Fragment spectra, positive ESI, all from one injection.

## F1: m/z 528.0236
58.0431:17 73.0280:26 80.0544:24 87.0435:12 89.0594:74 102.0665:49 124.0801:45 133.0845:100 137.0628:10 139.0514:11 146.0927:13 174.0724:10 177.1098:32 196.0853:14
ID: Fragments with one fitting formula: 89.0594 C4H9O2+, 87.0435 C4H7O2+, 73.0280 C3H5O2+. Often a marker: 89.0594 (polyethylene glycol unit); isomers are possible. No formula scored well. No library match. Retention time: 292 s.

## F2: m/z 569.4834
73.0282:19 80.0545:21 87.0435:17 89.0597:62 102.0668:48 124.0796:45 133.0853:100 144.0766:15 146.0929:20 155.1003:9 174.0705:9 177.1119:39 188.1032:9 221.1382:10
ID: Fragments with one fitting formula: 133.0853 C6H13O3+, 89.0597 C4H9O2+, 87.0435 C4H7O2+, 73.0282 C3H5O2+. Often a marker: 133.0853 (polyethylene glycol unit), 89.0597 (polyethylene glycol unit); isomers are possible. No formula scored well. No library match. Retention time: 295 s.

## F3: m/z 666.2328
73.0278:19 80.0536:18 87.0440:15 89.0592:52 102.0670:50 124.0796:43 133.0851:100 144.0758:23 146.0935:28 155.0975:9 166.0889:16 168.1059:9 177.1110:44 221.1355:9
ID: Fragments with one fitting formula: 89.0592 C4H9O2+, 87.0440 C4H7O2+, 73.0278 C3H5O2+. Often a marker: 89.0592 (polyethylene glycol unit); isomers are possible. No formula scored well. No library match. Retention time: 295 s.

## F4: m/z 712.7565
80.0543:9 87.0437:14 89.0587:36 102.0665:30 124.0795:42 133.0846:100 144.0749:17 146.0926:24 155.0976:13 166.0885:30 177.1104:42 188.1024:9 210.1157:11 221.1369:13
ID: Fragments with one fitting formula: 89.0587 C4H9O2+, 87.0437 C4H7O2+. Often a marker: 89.0587 (polyethylene glycol unit); isomers are possible. No formula scored well. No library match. Retention time: 297 s.

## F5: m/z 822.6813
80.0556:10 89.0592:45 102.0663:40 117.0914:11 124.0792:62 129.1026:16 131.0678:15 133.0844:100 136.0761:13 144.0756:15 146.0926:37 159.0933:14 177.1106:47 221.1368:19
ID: Fragments with one fitting formula: 144.0756 C5H10N3O2+, 89.0592 C4H9O2+. Often a marker: 89.0592 (polyethylene glycol unit); isomers are possible. No formula scored well. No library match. Retention time: 296 s.

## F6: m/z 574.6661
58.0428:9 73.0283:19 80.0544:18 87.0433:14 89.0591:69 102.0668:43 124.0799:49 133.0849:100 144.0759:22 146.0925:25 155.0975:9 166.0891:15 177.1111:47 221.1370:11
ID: Fragments with one fitting formula: 89.0591 C4H9O2+, 87.0433 C4H7O2+, 73.0283 C3H5O2+. Often a marker: 89.0591 (polyethylene glycol unit); isomers are possible. No formula scored well. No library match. Retention time: 288 s.

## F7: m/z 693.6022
73.0282:12[C3H5O2+] 80.0543:14 87.0436:11[C4H7O2+] 89.0595:52 102.0671:35 124.0799:46 133.0850:100 144.0760:23 146.0927:26 155.0985:14 166.0887:17 177.1112:51 188.1030:10 221.1371:14
ID: Best ion formula, uncertain: C43H81O6+. Estimated probability 0.79. Retention time: 289 s.

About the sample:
Organism or sample type: Homo sapiens
Mass spectrometer: impact
Sample metadata: material: intestinal biopsy; clinical group: inflammatory bowel disease
Tags: IBD, Biopsy, GNPS, metabolomics
